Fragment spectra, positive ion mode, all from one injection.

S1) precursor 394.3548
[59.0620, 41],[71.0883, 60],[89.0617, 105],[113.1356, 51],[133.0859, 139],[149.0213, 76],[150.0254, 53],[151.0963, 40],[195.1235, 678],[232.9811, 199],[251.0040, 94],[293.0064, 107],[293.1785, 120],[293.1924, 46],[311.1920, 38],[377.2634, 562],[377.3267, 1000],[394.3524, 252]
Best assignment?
Best ion formula, uncertain: C21H48NO5+. A better scan would help confirm this. Confidence 0.63. Observed at 111 s.
Ranked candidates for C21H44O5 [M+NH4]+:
2-[2-[2-(2-tridecoxyethoxy)ethoxy]ethoxy]ethanol, CCCCCCCCCCCCCOCCOCCOCCOCCO 14%
other 86%
Annotated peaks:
394.3524 = precursor
377.3267 = C21H45O5+ (loss of NH3)
195.1235 = C8H19O5+

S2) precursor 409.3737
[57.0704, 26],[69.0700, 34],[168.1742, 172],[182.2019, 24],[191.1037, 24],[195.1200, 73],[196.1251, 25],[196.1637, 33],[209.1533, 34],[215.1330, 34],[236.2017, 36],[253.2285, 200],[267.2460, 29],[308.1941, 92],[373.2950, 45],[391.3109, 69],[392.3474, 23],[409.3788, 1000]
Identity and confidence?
Losses from the precursor: NH3 to 392.3474. Small ions: 168.1742 C11H22N+, 69.0700 C5H9+, 57.0704 C4H9+. No formula scored well. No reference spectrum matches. Observed at 127 s.

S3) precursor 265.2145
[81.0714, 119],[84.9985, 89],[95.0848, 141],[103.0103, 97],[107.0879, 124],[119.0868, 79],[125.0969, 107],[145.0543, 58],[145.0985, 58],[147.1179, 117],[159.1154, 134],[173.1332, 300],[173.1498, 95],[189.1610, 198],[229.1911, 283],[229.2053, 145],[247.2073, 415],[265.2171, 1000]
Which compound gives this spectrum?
No formula scored well. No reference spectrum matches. Observed at 63 s.

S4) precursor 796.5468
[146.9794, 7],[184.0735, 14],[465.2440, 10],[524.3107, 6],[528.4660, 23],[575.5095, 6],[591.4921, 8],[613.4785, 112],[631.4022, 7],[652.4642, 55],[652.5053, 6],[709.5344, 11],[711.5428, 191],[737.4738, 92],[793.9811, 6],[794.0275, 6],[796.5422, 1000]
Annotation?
Composition C42H80NNaO9P+; not identified further. Likely class: Glycerophospholipids. Confidence 0.96. Observed at 336 s.
Annotated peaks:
796.5422 = precursor
737.4738 = C39H71NaO9P+ (loss of C3H9N)
709.5344 = C38H78O9P+ (loss of C4H2NNa)
652.4642 = C35H68NNaO6P+

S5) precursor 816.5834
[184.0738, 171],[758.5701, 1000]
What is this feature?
Best ion formula, uncertain: C48H83NO7P+. A better scan would help confirm this. Some main peaks are unassigned, so the spectrum may be mixed. Observed at 398 s.

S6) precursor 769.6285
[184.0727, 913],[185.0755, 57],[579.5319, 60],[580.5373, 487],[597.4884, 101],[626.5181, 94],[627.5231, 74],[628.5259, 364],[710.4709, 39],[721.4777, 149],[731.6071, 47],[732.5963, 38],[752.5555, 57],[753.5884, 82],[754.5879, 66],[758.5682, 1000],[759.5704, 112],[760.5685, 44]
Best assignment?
Best ion formula, uncertain: C44H86N2O6P+. Observed at 395 s.

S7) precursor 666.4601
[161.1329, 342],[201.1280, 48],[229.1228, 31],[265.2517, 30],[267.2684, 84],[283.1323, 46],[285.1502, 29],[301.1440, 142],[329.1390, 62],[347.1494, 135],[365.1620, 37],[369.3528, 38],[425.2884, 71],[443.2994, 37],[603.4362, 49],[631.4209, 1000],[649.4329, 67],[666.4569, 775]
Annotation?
Small ions: 161.1329 C12H17+. Formula candidates: C37H64NO9+ 0.25. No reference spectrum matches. Observed at 258 s.

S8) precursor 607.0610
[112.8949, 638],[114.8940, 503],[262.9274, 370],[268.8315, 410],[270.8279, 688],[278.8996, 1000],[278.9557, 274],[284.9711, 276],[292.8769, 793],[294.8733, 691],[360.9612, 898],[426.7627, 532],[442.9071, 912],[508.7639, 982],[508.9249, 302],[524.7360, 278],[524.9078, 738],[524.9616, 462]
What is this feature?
Likely inorganic or metal-containing ion. Confidence 0.80. Observed at 23 s.

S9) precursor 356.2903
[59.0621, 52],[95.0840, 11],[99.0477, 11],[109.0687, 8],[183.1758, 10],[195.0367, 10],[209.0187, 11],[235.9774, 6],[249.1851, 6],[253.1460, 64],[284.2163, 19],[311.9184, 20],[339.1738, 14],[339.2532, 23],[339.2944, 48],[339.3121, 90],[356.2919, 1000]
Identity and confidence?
Best ion formula, uncertain: C22H39NNaO+. Another ion of the same compound would help confirm this. Observed at 203 s.

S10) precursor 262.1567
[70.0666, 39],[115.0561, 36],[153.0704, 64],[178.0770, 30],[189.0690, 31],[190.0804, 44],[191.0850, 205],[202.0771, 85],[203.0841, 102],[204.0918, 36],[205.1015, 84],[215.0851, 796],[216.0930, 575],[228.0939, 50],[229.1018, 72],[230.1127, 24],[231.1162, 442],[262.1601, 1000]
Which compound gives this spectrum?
Composition C19H20N+; not identified further. Likely class: Dibenzocycloheptenes. Confidence 1.00. Observed at 35 s.
Annotated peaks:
262.1601 = precursor
231.1162 = C18H15+ (loss of CH5N)
216.0930 = C17H12+•
205.1015 = C16H13+ (loss of C3H7N)
202.0771 = C16H10+•
191.0850 = C15H11+ (loss of C4H9N)
153.0704 = C12H9+

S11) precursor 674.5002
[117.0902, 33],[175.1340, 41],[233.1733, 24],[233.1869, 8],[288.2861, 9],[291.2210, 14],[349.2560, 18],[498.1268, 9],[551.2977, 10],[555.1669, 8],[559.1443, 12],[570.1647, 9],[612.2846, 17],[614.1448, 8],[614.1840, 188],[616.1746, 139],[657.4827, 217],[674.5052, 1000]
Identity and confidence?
Tentatively PPG (11), CC(O)COC(C)COC(C)COC(C)COC(C)COC(C)COC(C)COC(C)COC(C)COC(C)COC(C)CO (C33H68O12, [M+NH4]+). Observed at 52 s.

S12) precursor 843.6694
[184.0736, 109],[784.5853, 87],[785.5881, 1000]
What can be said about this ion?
Best ion formula, uncertain: C48H93NO8P+. The selected precursor is its M+1 isotope peak. Observed at 399 s.

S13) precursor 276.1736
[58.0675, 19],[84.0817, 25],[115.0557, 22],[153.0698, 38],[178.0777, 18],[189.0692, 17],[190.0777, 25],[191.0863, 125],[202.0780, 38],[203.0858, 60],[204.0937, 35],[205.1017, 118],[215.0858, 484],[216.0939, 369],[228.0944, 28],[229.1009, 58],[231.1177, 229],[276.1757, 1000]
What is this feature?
Composition C20H22N+; not identified further. Confidence 1.00. Observed at 50 s.
Annotated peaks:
276.1757 = precursor
231.1177 = C18H15+ (loss of C2H7N)
216.0939 = C17H12+•
205.1017 = C16H13+ (loss of C4H9N)
203.0858 = C16H11+ (loss of C4H11N)
191.0863 = C15H11+ (loss of C5H11N)
153.0698 = C12H9+
84.0817 = C5H10N+

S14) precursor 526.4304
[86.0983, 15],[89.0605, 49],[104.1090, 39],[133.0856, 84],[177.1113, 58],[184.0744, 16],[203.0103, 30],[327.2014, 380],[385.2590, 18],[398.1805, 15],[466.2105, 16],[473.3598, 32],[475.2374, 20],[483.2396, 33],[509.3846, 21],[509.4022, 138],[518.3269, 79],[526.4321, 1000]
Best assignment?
Best ion formula, uncertain: C27H60NO8+. Confidence 0.54. Observed at 101 s.
Annotated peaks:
526.4321 = precursor
509.4022 = C27H57O8+ (loss of NH3)
327.2014 = C14H31O8+

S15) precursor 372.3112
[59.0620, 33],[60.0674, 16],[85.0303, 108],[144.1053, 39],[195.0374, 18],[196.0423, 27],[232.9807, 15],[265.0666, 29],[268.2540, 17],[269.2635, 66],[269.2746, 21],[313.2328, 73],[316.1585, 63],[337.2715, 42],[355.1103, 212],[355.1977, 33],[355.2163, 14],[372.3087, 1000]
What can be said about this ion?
Composition C21H42NO4+; not identified further. Observed at 67 s.

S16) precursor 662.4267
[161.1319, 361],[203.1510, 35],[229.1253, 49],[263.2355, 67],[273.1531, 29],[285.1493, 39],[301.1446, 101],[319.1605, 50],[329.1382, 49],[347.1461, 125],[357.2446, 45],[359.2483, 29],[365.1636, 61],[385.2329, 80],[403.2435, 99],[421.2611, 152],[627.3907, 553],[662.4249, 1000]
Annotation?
Best ion formula, uncertain: C37H60NO9+. Confidence 0.62. Observed at 189 s.
Annotated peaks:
662.4249 = precursor
627.3907 = C37H55O8+ (loss of H2O + NH3)
421.2611 = C24H37O6+
357.2446 = C23H33O3+
329.1382 = C19H21O5+
301.1446 = C18H21O4+
285.1493 = C18H21O3+
161.1319 = C12H17+

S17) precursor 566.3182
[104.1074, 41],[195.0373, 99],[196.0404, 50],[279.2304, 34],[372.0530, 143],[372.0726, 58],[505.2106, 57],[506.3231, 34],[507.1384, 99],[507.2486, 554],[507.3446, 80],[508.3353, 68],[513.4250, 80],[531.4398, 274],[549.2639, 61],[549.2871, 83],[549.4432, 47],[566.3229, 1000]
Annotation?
Losses from the precursor: C3H9N to 507.2486. Small ions: 104.1074 C5H14NO+. No formula scored well. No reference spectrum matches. Observed at 94 s.

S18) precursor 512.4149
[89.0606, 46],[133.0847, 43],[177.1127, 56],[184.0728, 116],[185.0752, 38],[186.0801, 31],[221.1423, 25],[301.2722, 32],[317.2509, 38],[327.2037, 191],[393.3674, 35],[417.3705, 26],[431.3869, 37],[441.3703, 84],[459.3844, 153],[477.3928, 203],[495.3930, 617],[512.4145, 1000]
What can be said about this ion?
Likely formula C26H54O8 ([M+NH4]+, ion C26H58NO8+). Likely class: Organooxygen compounds. A better scan would help confirm this. Confidence 0.89. Observed at 109 s.
Ranked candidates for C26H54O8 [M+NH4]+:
Dodecylheptaglycol, CCCCCCCCCCCCOCCOCCOCCOCCOCCOCCOCCO 14%
CCCCCCCCCCC(C)OCCOCCOCCOCCOCCOCCOCCO (in silico) 6%
CCCCCCCC(CCCC)OCCOCCOCCOCCOCCOCCOCCO 5%
other 75%
Annotated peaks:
512.4145 = precursor
495.3930 = C26H55O8+ (loss of NH3)
327.2037 = C14H31O8+
184.0728 = C9H12O4+•
177.1127 = C8H17O4+
89.0606 = C4H9O2+

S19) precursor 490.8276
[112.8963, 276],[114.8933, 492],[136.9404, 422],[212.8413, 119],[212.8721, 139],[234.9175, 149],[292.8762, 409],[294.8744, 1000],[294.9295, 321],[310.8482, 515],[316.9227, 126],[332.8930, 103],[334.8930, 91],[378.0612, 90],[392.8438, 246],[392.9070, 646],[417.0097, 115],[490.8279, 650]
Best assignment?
Likely inorganic or metal-containing ion. Confidence 0.80. Observed at 26 s.

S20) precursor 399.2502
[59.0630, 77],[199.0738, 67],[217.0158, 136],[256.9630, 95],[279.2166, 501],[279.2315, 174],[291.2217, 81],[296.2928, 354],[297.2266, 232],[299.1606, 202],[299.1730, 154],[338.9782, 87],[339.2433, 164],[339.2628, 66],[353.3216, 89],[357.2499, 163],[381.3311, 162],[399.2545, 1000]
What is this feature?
Best ion formula, uncertain: C18H40O7P+. A better scan would help confirm this. Observed at 140 s.

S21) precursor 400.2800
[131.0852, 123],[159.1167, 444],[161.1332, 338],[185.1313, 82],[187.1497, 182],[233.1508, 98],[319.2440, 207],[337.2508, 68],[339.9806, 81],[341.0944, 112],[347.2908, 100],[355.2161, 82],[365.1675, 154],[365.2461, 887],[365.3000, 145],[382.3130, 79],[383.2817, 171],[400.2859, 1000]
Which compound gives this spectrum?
Small ions: 161.1332 C12H17+, 159.1167 C12H15+, 131.0852 C10H11+. No formula scored well. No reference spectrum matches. Observed at 50 s.

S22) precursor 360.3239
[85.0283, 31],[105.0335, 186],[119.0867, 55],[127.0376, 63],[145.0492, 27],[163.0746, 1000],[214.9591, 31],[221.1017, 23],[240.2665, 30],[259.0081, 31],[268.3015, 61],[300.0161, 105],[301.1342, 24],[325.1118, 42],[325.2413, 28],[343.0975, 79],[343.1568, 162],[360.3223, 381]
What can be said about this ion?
Small ions: 119.0867 C9H11+. Formula candidates: C19H42N3O3+ 0.19. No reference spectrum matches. Observed at 306 s.

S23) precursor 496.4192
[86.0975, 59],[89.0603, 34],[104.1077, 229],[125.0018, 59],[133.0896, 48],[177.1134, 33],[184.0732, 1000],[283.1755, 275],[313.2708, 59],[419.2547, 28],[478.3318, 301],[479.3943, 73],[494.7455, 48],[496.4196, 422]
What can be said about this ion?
Small ions: 104.1077 C5H14NO+, 86.0975 C5H12N+. Possible markers: 104.1077 (choline). No formula scored well. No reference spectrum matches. Observed at 127 s.

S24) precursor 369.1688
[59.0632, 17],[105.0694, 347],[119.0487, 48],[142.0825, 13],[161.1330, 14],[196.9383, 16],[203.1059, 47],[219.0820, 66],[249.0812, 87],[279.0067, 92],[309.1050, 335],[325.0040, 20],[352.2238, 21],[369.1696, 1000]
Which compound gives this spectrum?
Composition C22H25O5+; not identified further. A better scan would help confirm this. Observed at 33 s.

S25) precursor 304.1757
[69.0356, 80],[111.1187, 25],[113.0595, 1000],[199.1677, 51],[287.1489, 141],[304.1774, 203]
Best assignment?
[M+NH4]+ of C14H22O6, probably C=C(C)C(=O)OCCOCCOCCOC(=O)C(=C)C. Confidence 0.79. Observed at 147 s.
Ranked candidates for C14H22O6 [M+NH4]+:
C=C(C)C(=O)OCCOCCOCCOC(=O)C(=C)C 79%
other 21%
Annotated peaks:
304.1774 = precursor
287.1489 = C14H23O6+ (loss of NH3)
113.0595 = C6H9O2+ (piece *CCOC(=O)C(=C)C)

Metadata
Species: Homo sapiens
Sample: material: fasted plasma; method: positive mode QTOF; clinical group: bipolar disorder (type I)
Title: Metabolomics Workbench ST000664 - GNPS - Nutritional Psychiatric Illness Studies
